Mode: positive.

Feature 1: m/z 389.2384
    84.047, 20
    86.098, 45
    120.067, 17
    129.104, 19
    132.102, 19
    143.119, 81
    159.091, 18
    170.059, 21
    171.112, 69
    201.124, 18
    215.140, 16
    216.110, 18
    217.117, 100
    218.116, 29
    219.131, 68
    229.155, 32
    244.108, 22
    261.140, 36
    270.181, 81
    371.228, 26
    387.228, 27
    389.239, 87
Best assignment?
The ion is C17H33N4O6+. This scan alone may not settle the call. It comes off at 2.2 min.

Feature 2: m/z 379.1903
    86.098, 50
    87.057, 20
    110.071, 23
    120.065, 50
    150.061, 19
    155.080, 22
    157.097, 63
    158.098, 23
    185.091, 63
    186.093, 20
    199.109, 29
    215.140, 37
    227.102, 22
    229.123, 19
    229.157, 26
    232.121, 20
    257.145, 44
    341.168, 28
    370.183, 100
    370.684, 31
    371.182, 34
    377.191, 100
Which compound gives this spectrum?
By mass alone: 110.071 C5H8N3+. Commonly read as 110.071 (histidine immonium), though other structures fit. It comes off at 2.3 min.

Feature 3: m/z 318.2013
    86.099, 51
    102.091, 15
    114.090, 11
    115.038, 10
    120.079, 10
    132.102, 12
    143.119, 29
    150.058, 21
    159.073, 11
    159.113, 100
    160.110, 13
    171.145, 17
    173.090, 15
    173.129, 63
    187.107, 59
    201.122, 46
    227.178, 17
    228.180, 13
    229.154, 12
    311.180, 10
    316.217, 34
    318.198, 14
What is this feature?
The ion is C14H28N3O5+. This scan alone may not settle the call. It comes off at 2.3 min.

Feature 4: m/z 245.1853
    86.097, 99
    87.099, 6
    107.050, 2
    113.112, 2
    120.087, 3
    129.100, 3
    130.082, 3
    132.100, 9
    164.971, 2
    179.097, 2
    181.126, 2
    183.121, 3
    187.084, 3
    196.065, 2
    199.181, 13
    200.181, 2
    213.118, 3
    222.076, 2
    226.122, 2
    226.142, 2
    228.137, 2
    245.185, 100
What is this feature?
C12H25N2O3+; most likely C12H24N2O3 as [M+H]+. No structure assigned. Class: Carboxylic acids and derivatives. This scan alone may not settle the call. It comes off at 2.2 min.
Structure candidates for C12H24N2O3 [M+H]+, most likely first: Leucylleucine, CC(C)CC(N)C(=O)NC(CC(C)C)C(=O)O: 0.06 | H-Leu-Ile-OH, CCC(C)C(NC(=O)C(N)CC(C)C)C(=O)O: 0.06 | not listed: 0.88
Peak formulas, by exact mass: 86.097: C5H12N+ | 199.181: C11H23N2O+ | 245.185: precursor

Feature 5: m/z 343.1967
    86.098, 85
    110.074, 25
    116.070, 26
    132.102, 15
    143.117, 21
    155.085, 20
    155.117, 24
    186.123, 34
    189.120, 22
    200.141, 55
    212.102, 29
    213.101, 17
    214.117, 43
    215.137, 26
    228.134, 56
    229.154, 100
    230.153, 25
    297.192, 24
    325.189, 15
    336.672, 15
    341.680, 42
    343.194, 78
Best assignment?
Neutral losses: CH2O2 to 297.192. By mass alone: 132.102 C6H14NO2+. It comes off at 2.2 min.

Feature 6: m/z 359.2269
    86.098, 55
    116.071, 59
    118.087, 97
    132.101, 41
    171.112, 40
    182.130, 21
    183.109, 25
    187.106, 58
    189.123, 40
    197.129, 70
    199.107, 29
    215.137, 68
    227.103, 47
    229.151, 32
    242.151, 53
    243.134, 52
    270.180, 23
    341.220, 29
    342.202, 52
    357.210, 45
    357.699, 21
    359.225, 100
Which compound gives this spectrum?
Neutral losses: NH3 to 342.202. By mass alone: 116.071 C5H10NO2+. It comes off at 2.2 min.

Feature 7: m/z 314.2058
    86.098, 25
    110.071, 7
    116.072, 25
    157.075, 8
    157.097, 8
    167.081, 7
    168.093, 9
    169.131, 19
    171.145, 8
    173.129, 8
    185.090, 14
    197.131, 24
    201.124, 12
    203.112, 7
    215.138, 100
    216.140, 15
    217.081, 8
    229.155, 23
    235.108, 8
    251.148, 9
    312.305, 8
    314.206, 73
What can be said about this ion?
The ion is C15H28N3O4+. This scan alone may not settle the call. It comes off at 2.1 min.

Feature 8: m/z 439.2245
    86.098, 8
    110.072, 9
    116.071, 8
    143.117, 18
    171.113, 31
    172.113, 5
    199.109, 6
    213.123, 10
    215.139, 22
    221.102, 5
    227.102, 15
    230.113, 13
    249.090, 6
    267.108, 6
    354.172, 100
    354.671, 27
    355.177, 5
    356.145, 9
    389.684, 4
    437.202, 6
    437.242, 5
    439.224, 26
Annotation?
By mass alone: 171.113 C8H15N2O2+, 116.071 C5H10NO2+, 110.072 C5H8N3+. It comes off at 2.1 min.

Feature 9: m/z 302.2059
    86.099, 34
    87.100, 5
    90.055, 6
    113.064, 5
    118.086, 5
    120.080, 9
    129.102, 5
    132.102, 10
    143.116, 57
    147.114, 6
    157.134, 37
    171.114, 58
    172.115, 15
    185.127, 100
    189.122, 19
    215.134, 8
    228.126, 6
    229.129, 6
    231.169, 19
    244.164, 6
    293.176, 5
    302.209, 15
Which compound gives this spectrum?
Tentative composition C14H28N3O4+. This scan alone may not settle the call. It comes off at 2.3 min.

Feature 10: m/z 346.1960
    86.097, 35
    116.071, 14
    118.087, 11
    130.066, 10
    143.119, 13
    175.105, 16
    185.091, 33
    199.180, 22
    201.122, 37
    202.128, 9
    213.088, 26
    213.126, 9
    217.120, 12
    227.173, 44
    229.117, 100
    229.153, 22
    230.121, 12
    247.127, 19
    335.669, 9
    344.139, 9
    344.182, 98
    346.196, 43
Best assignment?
Tentative composition C15H28N3O6+. This scan alone may not settle the call. It comes off at 2.1 min.

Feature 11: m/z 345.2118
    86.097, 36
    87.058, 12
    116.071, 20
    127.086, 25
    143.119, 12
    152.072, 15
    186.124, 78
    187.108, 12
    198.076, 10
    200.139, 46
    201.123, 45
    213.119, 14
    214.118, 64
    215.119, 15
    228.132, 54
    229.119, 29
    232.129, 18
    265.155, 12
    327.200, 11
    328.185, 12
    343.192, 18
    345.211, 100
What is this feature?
By mass alone: 116.071 C5H10NO2+. It comes off at 2.3 min.

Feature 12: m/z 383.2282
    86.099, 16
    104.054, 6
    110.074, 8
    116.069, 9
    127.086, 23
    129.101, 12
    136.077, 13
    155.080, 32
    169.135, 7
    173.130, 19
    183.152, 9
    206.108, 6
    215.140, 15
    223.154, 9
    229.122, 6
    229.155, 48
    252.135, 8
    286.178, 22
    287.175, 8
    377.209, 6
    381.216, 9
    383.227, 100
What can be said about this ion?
No annotation. It comes off at 2.3 min.

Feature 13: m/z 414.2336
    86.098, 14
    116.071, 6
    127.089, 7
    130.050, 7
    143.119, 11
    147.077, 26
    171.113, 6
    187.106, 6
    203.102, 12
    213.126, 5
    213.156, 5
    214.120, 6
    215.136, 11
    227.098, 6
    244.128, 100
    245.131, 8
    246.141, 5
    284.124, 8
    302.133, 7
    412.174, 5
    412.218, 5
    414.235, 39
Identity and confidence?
The ion is C18H32N5O6+. This scan alone may not settle the call. It comes off at 2.1 min.

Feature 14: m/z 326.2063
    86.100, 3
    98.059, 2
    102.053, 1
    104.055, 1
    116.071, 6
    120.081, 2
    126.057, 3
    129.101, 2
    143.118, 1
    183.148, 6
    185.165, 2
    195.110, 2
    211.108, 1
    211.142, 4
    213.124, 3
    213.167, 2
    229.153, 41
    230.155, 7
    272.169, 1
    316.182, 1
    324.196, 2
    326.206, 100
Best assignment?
The ion is C16H28N3O4+. This scan alone may not settle the call. It comes off at 2.2 min.

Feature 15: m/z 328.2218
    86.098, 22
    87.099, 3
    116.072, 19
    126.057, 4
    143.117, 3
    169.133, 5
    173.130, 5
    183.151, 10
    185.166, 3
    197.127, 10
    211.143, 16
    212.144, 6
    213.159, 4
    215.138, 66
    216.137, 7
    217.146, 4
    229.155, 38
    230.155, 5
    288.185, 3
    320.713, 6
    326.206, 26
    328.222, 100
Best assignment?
The ion is C16H30N3O4+. This scan alone may not settle the call. It comes off at 2.3 min.

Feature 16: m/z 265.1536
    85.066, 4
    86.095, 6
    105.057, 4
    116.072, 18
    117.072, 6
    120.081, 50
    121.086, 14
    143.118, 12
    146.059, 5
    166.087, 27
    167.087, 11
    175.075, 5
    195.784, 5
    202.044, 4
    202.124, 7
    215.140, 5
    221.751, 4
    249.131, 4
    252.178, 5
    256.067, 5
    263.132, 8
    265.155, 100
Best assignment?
C14H21N2O3+; most likely C14H20N2O3 as [M+H]+. No structure assigned. Class: Carboxylic acids and derivatives. This scan alone may not settle the call. It comes off at 2.3 min.
Structure candidates for C14H20N2O3 [M+H]+, most likely first: 2-(5-aminopentanoylamino)-3-phenylpropanoic acid, NCCCCC(=O)NC(Cc1ccccc1)C(=O)O: 0.12 | 2-(4-aminopentanoylamino)-3-phenylpropanoic acid, CC(N)CCC(=O)NC(Cc1ccccc1)C(=O)O: 0.03 | Phenamide, CC(C)(N)CC(=O)NC(Cc1ccccc1)C(=O)O: 0.03 | not listed: 0.82
Peak formulas, by exact mass: 85.066: C5H9O+ | 120.081: C8H10N+ | 143.118: C7H15N2O+ | 146.059: C9H8NO+ | 166.087: C9H12NO2+ | 167.087: C13H11+ | 175.075: C11H11O2+ | 215.140: C10H19N2O3+ | 265.155: precursor

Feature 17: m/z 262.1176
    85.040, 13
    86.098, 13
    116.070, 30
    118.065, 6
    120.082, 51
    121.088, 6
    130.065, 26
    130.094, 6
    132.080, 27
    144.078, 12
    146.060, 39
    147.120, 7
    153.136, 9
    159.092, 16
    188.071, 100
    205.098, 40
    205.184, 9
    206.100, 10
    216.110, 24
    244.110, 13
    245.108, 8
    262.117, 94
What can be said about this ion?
By mass alone: 159.092 C10H11N2+, 130.065 C9H8N+, 85.040 C3H5N2O+. Commonly read as 159.092 (tryptophan immonium), 130.065 (indole methylene), though other structures fit. It comes off at 2.2 min.

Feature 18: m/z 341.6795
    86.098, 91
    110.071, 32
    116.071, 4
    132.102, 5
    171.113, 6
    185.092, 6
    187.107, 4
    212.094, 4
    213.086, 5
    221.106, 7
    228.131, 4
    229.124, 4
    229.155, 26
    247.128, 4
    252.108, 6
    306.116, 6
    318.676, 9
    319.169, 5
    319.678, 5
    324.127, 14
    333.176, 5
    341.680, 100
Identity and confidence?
By mass alone: 110.071 C5H8N3+. Commonly read as 110.071 (histidine immonium), though other structures fit. It comes off at 2.1 min.

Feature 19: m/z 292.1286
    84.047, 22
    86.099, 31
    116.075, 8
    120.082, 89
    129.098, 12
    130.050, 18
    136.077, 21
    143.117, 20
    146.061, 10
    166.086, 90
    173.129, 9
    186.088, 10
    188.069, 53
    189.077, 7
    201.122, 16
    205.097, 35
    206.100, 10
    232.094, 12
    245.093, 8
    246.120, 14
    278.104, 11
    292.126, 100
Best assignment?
By mass alone: 173.129 C8H17N2O2+, 130.050 C5H8NO3+, 120.082 C8H10N+. Commonly read as 120.082 (phenylalanine immonium), though other structures fit. It comes off at 2.1 min.

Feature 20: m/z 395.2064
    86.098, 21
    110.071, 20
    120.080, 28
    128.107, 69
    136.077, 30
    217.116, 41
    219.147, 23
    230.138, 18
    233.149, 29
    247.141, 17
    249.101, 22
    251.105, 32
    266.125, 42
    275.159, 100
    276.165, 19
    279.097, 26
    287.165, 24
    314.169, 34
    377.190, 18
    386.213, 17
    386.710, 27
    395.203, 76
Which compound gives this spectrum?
By mass alone: 136.077 C8H10NO+, 128.107 C7H14NO+, 110.071 C5H8N3+. Commonly read as 136.077 (tyrosine immonium), 110.071 (histidine immonium), though other structures fit. It comes off at 2.1 min.

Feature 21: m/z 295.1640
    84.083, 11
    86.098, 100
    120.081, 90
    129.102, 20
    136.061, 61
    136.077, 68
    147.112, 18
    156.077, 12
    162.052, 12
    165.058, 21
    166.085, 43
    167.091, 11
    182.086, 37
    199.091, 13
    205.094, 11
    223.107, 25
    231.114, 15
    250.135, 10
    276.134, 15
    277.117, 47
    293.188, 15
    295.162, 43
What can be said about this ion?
Tentative composition C15H23N2O4+. It comes off at 2.0 min.

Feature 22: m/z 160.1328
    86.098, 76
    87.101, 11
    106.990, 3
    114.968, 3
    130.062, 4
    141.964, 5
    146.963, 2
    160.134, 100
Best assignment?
The ion is C8H18NO2+. This scan alone may not settle the call. It comes off at 2.3 min.

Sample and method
Organism: Mus musculus
Acquired on: maXis
Sample metadata: method: reverse phase C18, ESI positive, maXis Impact HD; health: SI, NASH, obese; antibiotics: none; material: feces; extract: ethanol-water (9:1); time: 11 months; treatment: high-fat diet; strain: C57Bl/6
Title: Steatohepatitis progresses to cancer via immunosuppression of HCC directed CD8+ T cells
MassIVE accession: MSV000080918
